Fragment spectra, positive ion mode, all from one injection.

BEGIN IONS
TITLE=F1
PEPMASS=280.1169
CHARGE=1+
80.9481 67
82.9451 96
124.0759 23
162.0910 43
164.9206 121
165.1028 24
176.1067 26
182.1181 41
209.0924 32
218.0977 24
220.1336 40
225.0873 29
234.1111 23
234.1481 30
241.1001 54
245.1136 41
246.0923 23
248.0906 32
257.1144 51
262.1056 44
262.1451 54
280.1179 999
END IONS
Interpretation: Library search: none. Formula: undetermined. Neutral losses: H2O to 262.1056, CH4O to 248.0906, CH2O2 to 234.1111. Low-mass fragments fit 162.0910 C10H12NO+, 124.0759 C7H10NO+. Eluted at 0.7 min.

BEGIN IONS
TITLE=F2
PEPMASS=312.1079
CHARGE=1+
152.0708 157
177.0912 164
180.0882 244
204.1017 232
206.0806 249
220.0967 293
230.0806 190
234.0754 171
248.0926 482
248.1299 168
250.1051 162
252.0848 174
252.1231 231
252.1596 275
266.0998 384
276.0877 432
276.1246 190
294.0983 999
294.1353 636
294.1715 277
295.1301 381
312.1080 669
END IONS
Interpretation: Likely formula C14H17NO7 ([M+H]+, ion C14H18NO7+). (p = 0.82). Eluted at 2.3 min.
Annotated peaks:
152.0708 C8H10NO2+ loss of C6H8O5
177.0912 C11H13O2+ loss of C3H5NO5
204.1017 C12H14NO2+ loss of C2H4O5
206.0806 C11H12NO3+ loss of C3H6O4
220.0967 C12H14NO3+ loss of C2H4O4
230.0806 C13H12NO3+ loss of CH6O4
234.0754 C12H12NO4+ loss of C2H6O3
248.0926 C13H14NO4+ loss of CH2O2 + H2O
276.0877 C14H14NO5+ loss of 2 H2O
294.0983 C14H16NO6+ loss of H2O
312.1080 C14H18NO7+ precursor

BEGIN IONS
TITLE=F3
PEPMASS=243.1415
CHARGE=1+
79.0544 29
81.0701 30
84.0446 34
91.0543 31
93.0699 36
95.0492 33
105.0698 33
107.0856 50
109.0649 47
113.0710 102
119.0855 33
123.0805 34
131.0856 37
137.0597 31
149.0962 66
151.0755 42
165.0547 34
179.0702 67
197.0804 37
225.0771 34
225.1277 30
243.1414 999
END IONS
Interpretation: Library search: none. Formula: undetermined. Low-mass fragments fit 123.0805 C8H11O+, 109.0649 C7H9O+, 107.0856 C8H11+, 95.0492 C6H7O+, 93.0699 C7H9+, 81.0701 C6H9+, 79.0544 C6H7+. Eluted at 3.1 min.

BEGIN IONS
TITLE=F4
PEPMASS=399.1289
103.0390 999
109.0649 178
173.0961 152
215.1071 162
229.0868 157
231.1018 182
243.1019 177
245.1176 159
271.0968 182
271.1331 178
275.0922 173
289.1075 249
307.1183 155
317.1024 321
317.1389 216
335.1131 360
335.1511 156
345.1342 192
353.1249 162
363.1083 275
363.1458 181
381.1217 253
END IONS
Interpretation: Probably not a sample metabolite as such: calcium adduct ion, CaC15H28O8Na+. (p = 0.84). Eluted at 3.8 min.

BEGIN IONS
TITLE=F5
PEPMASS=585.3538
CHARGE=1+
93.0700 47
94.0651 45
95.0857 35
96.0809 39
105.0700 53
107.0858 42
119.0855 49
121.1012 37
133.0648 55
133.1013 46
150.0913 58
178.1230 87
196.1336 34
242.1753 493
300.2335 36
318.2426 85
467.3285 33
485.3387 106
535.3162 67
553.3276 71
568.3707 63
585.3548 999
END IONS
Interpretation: Likely formula C33H48N2O7 ([M+H]+, ion C33H49N2O7+). (p = 0.81). Eluted at 7.5 min.
Annotated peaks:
93.0700 C7H9+
94.0651 C6H8N+
95.0857 C7H11+
96.0809 C6H10N+
105.0700 C8H9+
107.0858 C8H11+
119.0855 C9H11+
121.1012 C9H13+
133.0648 C9H9O+
133.1013 C10H13+
150.0913 C9H12NO+
178.1230 C11H16NO+
196.1336 C11H18NO2+
242.1753 C13H24NO3+
318.2426 C20H32NO2+
467.3285 C29H43N2O3+ loss of C4H6O4
485.3387 C29H45N2O4+ loss of C4H4O3
535.3162 C32H43N2O5+ loss of CH6O2
553.3276 C32H45N2O6+ loss of CH4O
585.3548 C33H49N2O7+ precursor

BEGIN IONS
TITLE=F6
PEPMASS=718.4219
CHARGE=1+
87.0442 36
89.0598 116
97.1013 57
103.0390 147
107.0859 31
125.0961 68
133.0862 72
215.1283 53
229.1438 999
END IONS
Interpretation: Likely formula C32H60O16 ([M+NH4]+, ion C32H64NO16+). A better scan would help confirm this. (p = 0.80). Eluted at 8.3 min.
Annotated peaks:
89.0598 C4H9O2+
97.1013 C7H13+
103.0390 C4H7O3+
125.0961 C8H13O+
133.0862 C6H13O3+
215.1283 C11H19O4+
229.1438 C12H21O4+

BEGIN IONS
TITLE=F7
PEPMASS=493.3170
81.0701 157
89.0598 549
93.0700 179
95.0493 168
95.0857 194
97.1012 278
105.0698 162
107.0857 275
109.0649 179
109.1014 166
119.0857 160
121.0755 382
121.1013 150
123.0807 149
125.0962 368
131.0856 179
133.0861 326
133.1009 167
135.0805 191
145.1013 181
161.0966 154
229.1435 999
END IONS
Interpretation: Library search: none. Formula: undetermined. Low-mass fragments fit 145.1013 C11H13+, 135.0805 C9H11O+, 133.1009 C10H13+, 133.0861 C6H13O3+, 131.0856 C10H11+, 125.0962 C8H13O+, 123.0807 C8H11O+, 121.1013 C9H13+, 119.0857 C9H11+, 109.1014 C8H13+, 109.0649 C7H9O+, 107.0857 C8H11+, 105.0698 C8H9+, 97.1012 C7H13+, 95.0857 C7H11+, 95.0493 C6H7O+, 93.0700 C7H9+, 89.0598 C4H9O2+, 81.0701 C6H9+. Eluted at 8.3 min.

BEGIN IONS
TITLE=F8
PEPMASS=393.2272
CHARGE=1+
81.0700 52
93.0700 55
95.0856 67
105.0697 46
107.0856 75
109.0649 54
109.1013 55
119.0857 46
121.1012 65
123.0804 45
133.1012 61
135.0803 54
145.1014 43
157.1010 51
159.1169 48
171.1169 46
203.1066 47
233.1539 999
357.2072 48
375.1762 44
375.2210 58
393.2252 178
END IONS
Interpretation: Likely formula C22H32O6 ([M+H]+, ion C22H33O6+). (p = 0.87). Eluted at 8.6 min.
Annotated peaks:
81.0700 C6H9+
93.0700 C7H9+
95.0856 C7H11+
105.0697 C8H9+
107.0856 C8H11+
109.0649 C7H9O+
109.1013 C8H13+
119.0857 C9H11+
121.1012 C9H13+
123.0804 C8H11O+
133.1012 C10H13+
135.0803 C9H11O+
145.1014 C11H13+
157.1010 C12H13+
159.1169 C12H15+
171.1169 C13H15+
203.1066 C13H15O2+ loss of C9H18O4
233.1539 C15H21O2+ loss of C7H12O4
357.2072 C22H29O4+ loss of 2 H2O
393.2252 C22H33O6+ precursor

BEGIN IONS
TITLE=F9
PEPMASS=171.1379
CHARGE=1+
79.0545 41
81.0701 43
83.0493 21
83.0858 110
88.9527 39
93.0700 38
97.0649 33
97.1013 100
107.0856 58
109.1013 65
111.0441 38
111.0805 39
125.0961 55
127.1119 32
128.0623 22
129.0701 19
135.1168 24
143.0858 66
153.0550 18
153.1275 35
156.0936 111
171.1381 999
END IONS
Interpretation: Likely formula C10H18O2 ([M+H]+, ion C10H19O2+). (p = 0.77). Eluted at 9.2 min.
Annotated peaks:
79.0545 C6H7+ loss of C4H12O2
81.0701 C6H9+ loss of C4H10O2
83.0493 C5H7O+ loss of C5H12O
83.0858 C6H11+ loss of C4H8O2
93.0700 C7H9+ loss of C3H10O2
97.0649 C6H9O+ loss of C4H10O
97.1013 C7H13+ loss of C3H6O2
107.0856 C8H11+ loss of C2H8O2
109.1013 C8H13+ loss of C2H6O2
111.0805 C7H11O+ loss of C3H8O
125.0961 C8H13O+ loss of C2H6O
127.1119 C8H15O+ loss of C2H4O
135.1168 C10H15+ loss of 2 H2O
153.1275 C10H17O+ loss of H2O
171.1381 C10H19O2+ precursor

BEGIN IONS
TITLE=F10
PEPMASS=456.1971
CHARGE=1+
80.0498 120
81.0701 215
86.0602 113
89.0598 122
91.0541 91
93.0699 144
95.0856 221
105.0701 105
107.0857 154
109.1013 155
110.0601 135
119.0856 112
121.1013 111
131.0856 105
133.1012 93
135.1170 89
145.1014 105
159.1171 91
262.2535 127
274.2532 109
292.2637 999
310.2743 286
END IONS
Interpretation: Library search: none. Ranked ion formulas (unconfirmed): C22H35NO5PS+ (score 0.09, explains 93%). Low-mass fragments fit 159.1171 C12H15+, 145.1014 C11H13+, 135.1170 C10H15+, 133.1012 C10H13+, 131.0856 C10H11+, 121.1013 C9H13+, 119.0856 C9H11+, 110.0601 C6H8NO+, 109.1013 C8H13+, 107.0857 C8H11+, 105.0701 C8H9+, 95.0856 C7H11+, 93.0699 C7H9+, 91.0541 C7H7+, 89.0598 C4H9O2+, 86.0602 C4H8NO+, 81.0701 C6H9+, 80.0498 C5H6N+. Eluted at 9.6 min.

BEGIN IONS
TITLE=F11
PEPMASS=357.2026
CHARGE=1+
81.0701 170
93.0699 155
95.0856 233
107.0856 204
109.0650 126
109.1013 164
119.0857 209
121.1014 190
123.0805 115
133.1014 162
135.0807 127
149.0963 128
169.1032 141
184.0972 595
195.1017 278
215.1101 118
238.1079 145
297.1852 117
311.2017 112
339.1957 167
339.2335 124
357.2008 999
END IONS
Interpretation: Best ion formula, uncertain: C17H29N2O6+. (p = 0.56). Eluted at 9.9 min.
Annotated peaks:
81.0701 C6H9+
93.0699 C7H9+
95.0856 C7H11+
107.0856 C8H11+
109.0650 C7H9O+
109.1013 C8H13+
119.0857 C9H11+
121.1014 C9H13+
123.0805 C8H11O+
133.1014 C10H13+
135.0807 C9H11O+
149.0963 C10H13O+
184.0972 C9H14NO3+ loss of C8H15NO3
195.1017 C11H15O3+ loss of C6H14N2O3
238.1079 C12H16NO4+ loss of C5H13NO2
357.2008 C17H29N2O6+ precursor

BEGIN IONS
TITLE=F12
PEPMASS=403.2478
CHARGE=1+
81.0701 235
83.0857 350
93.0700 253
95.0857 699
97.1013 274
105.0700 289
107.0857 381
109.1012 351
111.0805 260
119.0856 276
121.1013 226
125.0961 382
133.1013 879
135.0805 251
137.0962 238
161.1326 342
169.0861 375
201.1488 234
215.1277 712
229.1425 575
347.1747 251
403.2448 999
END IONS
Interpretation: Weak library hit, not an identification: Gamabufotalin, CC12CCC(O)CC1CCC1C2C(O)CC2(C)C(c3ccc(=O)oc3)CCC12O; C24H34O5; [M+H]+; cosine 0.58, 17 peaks. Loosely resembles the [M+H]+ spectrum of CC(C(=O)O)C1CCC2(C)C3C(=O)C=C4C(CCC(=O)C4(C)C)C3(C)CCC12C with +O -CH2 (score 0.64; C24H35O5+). Ranked ion formulas (unconfirmed): C24H35O5+ (score 0.78, explains 90%). Top candidate: [M+H]+ of C24H34O5. If C24H35O5+: fragment formulas: 215.1277 C11H19O4+, 201.1488 C11H21O3+, 169.0861 C9H13O3+, 161.1326 C12H17+, 137.0962 C9H13O+, 135.0805 C9H11O+, 133.1013 C10H13+, 125.0961 C8H13O+, 121.1013 C9H13+, 119.0856 C9H11+, 111.0805 C7H11O+, 109.1012 C8H13+, 107.0857 C8H11+, 105.0700 C8H9+, 97.1013 C7H13+, 95.0857 C7H11+, 93.0700 C7H9+, 83.0857 C6H11+, 81.0701 C6H9+. Eluted at 10.5 min.

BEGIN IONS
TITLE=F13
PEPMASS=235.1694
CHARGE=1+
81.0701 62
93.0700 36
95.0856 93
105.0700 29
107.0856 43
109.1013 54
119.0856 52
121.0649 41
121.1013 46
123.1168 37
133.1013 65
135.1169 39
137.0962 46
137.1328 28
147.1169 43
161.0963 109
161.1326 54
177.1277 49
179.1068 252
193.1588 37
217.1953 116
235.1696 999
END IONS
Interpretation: Likely formula C15H22O2 ([M+H]+, ion C15H23O2+). (p = 0.84). Eluted at 10.7 min.
Annotated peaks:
81.0701 C6H9+ loss of C9H14O2
93.0700 C7H9+ loss of C8H14O2
95.0856 C7H11+ loss of C8H12O2
105.0700 C8H9+ loss of C7H14O2
107.0856 C8H11+ loss of C7H12O2
109.1013 C8H13+ loss of C7H10O2
119.0856 C9H11+ loss of C6H12O2
121.0649 C8H9O+ loss of C7H14O
121.1013 C9H13+ loss of C6H10O2
123.1168 C9H15+ loss of C6H8O2
133.1013 C10H13+ loss of C5H10O2
135.1169 C10H15+ loss of C5H8O2
137.0962 C9H13O+ loss of C6H10O
137.1328 C10H17+ loss of C5H6O2
147.1169 C11H15+ loss of C4H8O2
161.0963 C11H13O+ loss of C4H10O
161.1326 C12H17+ loss of C3H6O2
177.1277 C12H17O+ loss of C3H6O
179.1068 C11H15O2+ loss of C4H8
193.1588 C13H21O+ loss of C2H2O
235.1696 C15H23O2+ precursor
Ranked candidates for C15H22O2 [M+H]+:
Valerenic acid, CC(=CC1CCC(C)C2CCC(C)=C12)C(=O)O, p=12%
none of these, p=88%

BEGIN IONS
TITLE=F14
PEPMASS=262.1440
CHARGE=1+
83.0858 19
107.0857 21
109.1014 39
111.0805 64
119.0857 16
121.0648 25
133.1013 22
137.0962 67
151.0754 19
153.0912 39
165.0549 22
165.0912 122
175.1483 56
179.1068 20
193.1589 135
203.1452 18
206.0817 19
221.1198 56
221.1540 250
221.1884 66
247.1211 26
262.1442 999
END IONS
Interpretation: Best ion formula, uncertain: C15H20NO3+. This ion alone may not settle the call. Eluted at 10.8 min.

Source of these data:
Source given for the study: environmental samples
Instrument: Q Exactive
Preparation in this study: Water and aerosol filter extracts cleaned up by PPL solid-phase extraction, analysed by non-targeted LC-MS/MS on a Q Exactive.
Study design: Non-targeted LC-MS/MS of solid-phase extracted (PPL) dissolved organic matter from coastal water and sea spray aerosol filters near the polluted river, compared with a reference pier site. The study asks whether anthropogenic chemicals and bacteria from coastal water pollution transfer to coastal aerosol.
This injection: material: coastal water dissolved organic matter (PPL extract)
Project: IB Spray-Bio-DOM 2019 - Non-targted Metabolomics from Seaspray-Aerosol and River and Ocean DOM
